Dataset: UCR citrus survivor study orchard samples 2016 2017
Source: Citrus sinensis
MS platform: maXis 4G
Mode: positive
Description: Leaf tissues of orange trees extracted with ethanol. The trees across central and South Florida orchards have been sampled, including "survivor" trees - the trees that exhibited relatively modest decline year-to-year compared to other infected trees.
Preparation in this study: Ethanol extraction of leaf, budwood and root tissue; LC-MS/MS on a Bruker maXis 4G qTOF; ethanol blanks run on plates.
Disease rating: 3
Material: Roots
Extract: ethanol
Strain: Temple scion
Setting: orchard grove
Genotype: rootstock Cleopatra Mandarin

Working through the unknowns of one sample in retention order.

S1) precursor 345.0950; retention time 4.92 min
{[136.0114, 1%],[148.0501, 2%],[168.0550, 1%],[169.0095, 1%],[181.0117, 2%],[199.0229, 1%],[213.0536, 1%],[241.0476, 1%],[256.0712, 1%],[259.0542, 1%],[269.0457, 1%],[270.0352, 1%],[283.0577, 1%],[284.0670, 12%],[285.0418, 1%],[285.0737, 5%] [C16H13O5+ loss of C2H4O2],[286.0746, 1%],[287.0598, 1%],[299.0904, 1%],[300.0667, 1%],[302.0745, 1%],[312.0617, 9%],[312.1042, 1%],[313.0692, 18%] [C17H13O6+ loss of CH4O],[314.0335, 1%],[314.0734, 5%],[315.0481, 2%] [C16H11O7+ loss of C2H6],[328.0896, 3%],[329.0638, 1%],[330.0256, 1%],[330.0714, 15%],[331.0725, 3%],[343.0058, 1%],[343.1162, 50%],[345.0950, 100%] [C18H17O7+ (precursor)]}
Assignment: The ion is C18H17O7+. Likely class: Flavonoids. Confidence 1.00.

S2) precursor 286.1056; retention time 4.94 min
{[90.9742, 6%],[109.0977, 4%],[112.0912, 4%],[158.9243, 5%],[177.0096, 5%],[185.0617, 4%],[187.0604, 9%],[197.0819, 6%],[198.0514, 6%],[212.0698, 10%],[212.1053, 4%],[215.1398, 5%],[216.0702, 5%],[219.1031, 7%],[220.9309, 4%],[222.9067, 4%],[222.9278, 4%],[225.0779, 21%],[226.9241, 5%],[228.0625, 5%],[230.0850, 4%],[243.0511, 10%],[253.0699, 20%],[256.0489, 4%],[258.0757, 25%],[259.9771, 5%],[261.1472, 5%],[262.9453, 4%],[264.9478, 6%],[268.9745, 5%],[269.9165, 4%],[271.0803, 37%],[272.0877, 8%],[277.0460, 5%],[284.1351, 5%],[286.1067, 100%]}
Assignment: Tentative composition C16H16NO4+.

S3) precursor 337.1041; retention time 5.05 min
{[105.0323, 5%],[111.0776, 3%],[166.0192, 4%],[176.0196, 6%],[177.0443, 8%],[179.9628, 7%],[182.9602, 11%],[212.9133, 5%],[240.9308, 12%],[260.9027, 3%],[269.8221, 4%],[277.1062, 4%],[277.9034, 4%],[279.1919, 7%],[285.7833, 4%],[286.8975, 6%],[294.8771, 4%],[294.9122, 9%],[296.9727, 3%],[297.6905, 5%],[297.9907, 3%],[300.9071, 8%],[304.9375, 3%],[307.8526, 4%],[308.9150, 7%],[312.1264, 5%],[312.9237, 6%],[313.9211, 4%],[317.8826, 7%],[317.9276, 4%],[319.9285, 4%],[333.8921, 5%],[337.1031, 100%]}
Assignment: Tentative composition C18H18NaO5+. Another ion of the same compound would help confirm this.

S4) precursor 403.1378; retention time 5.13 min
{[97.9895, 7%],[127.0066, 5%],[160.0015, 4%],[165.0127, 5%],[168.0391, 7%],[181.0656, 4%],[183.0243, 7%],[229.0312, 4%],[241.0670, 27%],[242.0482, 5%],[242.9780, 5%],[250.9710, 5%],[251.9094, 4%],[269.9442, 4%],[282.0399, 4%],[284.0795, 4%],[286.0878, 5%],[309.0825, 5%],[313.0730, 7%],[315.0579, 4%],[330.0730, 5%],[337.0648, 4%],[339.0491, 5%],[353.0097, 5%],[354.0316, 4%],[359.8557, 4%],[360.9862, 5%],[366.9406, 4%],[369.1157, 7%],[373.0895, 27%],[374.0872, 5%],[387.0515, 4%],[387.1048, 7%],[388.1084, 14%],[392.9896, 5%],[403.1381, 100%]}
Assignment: The ion is C21H23O8+. This scan alone may not settle the call.

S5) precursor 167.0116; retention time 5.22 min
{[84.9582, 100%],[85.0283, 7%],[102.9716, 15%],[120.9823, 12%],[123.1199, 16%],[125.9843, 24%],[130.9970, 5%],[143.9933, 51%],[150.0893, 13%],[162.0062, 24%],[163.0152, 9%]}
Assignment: Likely inorganic or metal-containing ion. Confidence 0.80.

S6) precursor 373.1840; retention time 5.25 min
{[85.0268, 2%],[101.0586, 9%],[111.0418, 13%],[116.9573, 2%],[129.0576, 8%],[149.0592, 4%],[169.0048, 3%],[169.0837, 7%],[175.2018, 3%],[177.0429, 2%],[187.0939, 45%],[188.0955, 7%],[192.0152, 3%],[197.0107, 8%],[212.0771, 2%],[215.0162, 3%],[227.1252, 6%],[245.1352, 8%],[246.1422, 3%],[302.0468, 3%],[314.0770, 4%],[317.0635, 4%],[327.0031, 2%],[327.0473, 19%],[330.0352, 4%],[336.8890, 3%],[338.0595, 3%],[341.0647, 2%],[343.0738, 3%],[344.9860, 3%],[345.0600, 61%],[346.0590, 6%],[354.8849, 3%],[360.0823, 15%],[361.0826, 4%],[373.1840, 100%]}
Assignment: Tentative composition C18H29O8+. This scan alone may not settle the call. Much of the strong signal is not assigned to this ion.

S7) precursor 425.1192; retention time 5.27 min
{[159.0331, 1%],[214.0781, 1%],[234.0925, 1%],[244.1801, 1%],[277.0016, 1%],[281.9641, 1%],[286.8842, 1%],[288.9160, 1%],[291.8601, 1%],[298.8937, 1%],[308.1661, 1%],[310.8515, 1%],[312.8550, 1%],[316.0514, 1%],[324.1121, 1%],[331.1852, 1%],[335.0546, 1%],[336.0486, 1%],[343.1032, 1%],[354.3619, 1%],[355.0536, 1%],[360.8485, 1%],[370.0729, 1%],[379.7959, 1%],[380.0512, 1%],[392.4199, 1%],[394.9778, 1%],[395.0733, 36%] [C19H16NaO8+ loss of C2H6],[396.0718, 5%],[405.1418, 1%],[410.0956, 2%],[416.8820, 1%],[420.5179, 1%],[423.1826, 2%],[423.3210, 1%],[425.1193, 100%] [C21H22NaO8+ (precursor)]}
Assignment: C21H22NaO8+; most likely C21H22O8 as [M+Na]+. No structure assigned. This scan alone may not settle the call. Confidence 0.84.

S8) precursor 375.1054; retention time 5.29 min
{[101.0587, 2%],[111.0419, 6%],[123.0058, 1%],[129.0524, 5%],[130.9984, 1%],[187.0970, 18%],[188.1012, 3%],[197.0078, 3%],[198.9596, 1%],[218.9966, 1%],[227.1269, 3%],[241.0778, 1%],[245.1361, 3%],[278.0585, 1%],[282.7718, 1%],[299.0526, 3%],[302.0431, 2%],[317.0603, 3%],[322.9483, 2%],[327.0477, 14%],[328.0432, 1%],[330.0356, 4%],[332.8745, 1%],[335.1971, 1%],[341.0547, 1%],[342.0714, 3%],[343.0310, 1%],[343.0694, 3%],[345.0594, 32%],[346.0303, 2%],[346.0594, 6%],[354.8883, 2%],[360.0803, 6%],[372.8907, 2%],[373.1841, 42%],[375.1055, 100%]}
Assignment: The ion is C19H19O8+.

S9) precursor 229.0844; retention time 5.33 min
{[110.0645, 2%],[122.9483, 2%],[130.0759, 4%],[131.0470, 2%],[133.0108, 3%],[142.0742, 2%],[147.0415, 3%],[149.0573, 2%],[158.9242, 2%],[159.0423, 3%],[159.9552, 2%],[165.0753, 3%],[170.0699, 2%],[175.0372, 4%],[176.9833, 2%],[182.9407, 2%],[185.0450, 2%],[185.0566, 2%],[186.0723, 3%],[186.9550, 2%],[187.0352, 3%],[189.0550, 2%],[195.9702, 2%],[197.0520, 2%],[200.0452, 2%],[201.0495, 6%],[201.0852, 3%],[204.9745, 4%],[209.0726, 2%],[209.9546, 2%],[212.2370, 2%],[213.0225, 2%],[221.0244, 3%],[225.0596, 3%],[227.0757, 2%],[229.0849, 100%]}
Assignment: Tentative composition C14H13O3+. This scan alone may not settle the call.

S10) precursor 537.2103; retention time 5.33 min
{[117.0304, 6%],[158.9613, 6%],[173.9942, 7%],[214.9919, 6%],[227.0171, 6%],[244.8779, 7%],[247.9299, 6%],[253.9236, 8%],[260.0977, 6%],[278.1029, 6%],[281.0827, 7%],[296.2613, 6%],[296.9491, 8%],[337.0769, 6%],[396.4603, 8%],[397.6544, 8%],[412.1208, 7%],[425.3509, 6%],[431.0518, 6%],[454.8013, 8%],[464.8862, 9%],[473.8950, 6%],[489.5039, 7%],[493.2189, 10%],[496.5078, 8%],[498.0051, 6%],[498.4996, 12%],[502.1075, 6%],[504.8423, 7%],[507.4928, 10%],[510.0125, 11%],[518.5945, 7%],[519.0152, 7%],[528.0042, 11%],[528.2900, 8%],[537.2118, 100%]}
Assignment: The ion is C30H33O9+. This scan alone may not settle the call.

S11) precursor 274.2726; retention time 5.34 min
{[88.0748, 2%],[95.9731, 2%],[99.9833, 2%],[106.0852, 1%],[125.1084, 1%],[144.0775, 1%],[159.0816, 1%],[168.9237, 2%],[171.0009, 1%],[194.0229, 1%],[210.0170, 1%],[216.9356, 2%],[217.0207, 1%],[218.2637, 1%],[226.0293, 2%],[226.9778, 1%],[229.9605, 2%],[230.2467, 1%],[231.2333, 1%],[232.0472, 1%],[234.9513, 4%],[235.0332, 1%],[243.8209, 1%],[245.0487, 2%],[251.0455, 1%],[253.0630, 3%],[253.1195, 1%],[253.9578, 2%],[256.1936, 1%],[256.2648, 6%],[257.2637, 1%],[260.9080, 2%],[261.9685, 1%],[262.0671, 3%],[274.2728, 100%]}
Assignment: Tentative composition C16H36NO2+.

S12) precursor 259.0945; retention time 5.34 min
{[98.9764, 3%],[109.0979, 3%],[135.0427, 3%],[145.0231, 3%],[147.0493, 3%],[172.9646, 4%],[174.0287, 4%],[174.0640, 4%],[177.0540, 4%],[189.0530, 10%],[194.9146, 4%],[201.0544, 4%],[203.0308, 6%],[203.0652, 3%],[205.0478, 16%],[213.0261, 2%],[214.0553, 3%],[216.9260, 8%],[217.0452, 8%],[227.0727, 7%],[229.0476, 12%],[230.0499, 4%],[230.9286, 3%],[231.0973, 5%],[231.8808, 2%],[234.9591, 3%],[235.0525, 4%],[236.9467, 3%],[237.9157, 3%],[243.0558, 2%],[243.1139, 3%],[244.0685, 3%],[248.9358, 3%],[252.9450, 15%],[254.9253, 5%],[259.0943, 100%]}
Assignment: The ion is C15H15O4+. This scan alone may not settle the call.

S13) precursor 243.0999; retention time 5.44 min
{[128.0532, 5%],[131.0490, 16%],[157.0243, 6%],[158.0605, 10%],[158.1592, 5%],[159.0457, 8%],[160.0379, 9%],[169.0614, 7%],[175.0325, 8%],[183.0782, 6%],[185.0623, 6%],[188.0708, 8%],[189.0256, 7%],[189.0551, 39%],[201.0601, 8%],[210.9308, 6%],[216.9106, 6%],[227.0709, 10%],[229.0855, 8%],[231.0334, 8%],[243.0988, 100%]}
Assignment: The ion is C15H15O3+. This scan alone may not settle the call.

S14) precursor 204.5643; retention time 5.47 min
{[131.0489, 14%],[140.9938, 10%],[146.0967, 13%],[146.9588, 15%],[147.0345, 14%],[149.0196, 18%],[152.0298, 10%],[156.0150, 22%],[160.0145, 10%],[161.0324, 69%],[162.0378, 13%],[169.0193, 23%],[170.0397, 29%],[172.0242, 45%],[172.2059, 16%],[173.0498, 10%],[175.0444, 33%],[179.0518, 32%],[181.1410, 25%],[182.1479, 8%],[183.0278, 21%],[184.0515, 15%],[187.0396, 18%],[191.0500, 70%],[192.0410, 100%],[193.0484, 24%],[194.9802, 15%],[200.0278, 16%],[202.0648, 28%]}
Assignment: Unassigned.

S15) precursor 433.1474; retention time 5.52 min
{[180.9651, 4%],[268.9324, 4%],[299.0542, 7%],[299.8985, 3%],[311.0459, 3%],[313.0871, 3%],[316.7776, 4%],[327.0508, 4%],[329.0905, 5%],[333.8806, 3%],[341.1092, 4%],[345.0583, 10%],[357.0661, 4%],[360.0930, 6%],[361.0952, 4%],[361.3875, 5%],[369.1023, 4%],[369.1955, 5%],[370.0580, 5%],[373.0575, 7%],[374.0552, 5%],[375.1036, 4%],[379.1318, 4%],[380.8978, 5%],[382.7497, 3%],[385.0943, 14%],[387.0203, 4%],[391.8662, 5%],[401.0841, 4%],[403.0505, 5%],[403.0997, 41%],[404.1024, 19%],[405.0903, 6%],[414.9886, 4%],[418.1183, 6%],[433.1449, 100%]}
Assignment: The ion is C22H25O9+. This scan alone may not settle the call.
